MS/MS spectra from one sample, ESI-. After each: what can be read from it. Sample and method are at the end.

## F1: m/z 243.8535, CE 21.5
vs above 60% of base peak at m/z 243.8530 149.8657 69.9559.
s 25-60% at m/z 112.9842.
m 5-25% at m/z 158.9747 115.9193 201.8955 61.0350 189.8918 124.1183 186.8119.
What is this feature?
Likely inorganic or metal-containing ion. Observed at 1590 s.

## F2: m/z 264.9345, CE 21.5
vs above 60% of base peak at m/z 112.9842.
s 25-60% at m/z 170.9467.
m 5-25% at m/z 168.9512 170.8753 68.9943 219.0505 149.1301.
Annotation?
Likely inorganic or metal-containing ion. Observed at 1590 s.

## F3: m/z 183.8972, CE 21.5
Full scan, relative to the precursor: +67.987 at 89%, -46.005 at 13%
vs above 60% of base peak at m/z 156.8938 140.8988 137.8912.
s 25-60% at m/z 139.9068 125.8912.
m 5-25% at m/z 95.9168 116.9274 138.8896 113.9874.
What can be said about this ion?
Likely inorganic or metal-containing ion. Observed at 1590 s.

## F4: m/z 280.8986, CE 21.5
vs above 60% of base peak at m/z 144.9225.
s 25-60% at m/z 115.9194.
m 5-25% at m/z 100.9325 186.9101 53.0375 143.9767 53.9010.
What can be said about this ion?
Likely inorganic or metal-containing ion. Observed at 1590 s.

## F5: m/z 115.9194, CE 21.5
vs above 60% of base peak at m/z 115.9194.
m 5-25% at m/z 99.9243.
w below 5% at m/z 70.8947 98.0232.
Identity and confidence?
Likely inorganic or metal-containing ion. This scan alone may not settle the call. Observed at 1591 s.

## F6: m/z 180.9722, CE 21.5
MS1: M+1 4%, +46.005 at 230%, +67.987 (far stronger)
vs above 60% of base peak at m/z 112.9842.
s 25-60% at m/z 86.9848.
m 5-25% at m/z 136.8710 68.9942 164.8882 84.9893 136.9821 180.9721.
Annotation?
Likely inorganic or metal-containing ion. Observed at 1591 s.

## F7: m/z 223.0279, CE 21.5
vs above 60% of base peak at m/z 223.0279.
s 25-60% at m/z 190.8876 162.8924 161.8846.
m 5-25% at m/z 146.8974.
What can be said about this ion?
Likely inorganic or metal-containing ion. The spectrum may be mixed. Observed at 1591 s.

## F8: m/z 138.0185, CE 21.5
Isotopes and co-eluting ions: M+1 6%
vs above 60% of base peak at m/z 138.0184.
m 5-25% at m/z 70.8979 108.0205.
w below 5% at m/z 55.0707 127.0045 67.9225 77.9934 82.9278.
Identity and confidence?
Likely inorganic or metal-containing ion. This scan alone may not settle the call. Observed at 1591 s.

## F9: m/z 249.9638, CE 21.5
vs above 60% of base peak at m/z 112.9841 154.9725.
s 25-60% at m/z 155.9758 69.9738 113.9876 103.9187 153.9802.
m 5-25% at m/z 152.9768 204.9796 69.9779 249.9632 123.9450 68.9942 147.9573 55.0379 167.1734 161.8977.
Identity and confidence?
Likely inorganic or metal-containing ion. The spectrum may be mixed. Observed at 1592 s.

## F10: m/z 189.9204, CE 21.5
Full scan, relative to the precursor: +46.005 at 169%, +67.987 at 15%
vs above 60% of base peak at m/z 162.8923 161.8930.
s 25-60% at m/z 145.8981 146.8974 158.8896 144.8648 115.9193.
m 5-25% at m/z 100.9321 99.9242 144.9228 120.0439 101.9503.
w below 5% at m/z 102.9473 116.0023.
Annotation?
Likely inorganic or metal-containing ion. Observed at 1592 s.

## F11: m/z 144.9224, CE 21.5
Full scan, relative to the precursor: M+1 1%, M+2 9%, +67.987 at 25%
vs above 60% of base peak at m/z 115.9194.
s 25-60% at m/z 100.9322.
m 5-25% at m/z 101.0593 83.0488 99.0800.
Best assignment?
Likely inorganic or metal-containing ion. Observed at 1592 s.

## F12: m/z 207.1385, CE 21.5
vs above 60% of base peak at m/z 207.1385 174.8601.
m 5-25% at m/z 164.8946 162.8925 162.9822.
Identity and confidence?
Likely inorganic or metal-containing ion. The spectrum may be mixed. Observed at 1593 s.

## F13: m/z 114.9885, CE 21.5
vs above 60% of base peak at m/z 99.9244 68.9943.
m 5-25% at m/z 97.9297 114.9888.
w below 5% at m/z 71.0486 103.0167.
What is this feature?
Likely inorganic or metal-containing ion. This scan alone may not settle the call. The spectrum may be mixed. Observed at 1593 s.

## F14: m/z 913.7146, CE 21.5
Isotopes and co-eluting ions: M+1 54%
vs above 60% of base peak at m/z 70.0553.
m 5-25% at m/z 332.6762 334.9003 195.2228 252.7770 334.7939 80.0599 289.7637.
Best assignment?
Ion formula probably C56H97O9-. This scan alone may not settle the call. Some main peaks are unassigned, so the spectrum may be mixed. Observed at 1595 s.

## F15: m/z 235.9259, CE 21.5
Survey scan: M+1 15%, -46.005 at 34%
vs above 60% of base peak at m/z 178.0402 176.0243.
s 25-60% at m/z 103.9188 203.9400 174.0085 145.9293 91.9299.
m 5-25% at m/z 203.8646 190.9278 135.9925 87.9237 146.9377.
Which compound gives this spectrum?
Likely inorganic or metal-containing ion. Observed at 1596 s.

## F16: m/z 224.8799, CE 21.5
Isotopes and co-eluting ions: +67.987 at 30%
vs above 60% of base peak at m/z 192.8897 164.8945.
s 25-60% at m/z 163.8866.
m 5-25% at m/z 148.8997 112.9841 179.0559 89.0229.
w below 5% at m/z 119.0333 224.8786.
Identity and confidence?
Likely inorganic or metal-containing ion. Observed at 1596 s.

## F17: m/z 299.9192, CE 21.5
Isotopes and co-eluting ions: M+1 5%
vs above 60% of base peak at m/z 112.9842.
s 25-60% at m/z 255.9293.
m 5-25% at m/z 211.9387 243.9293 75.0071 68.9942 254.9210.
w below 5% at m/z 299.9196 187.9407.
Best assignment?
Likely inorganic or metal-containing ion. Observed at 1596 s.

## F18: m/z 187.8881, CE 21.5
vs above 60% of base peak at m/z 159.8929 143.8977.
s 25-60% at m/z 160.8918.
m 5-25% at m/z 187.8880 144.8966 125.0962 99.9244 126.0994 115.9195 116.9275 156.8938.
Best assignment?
Likely inorganic or metal-containing ion. Observed at 1596 s.

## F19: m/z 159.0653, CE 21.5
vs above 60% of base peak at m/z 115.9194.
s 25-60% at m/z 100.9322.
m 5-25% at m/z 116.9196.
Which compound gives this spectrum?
Likely inorganic or metal-containing ion. The spectrum may be mixed. Observed at 1596 s.

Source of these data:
Organism or sample type: Solanum lycopersicum
Mass spectrometer: Thermo Q Exactive Plus Orbitrap
Material: roots
Strain: Moneymaker
Extract: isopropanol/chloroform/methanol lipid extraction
Treatment: control (no waterlogging)
Method: C30 reversed phase, negative mode
Study: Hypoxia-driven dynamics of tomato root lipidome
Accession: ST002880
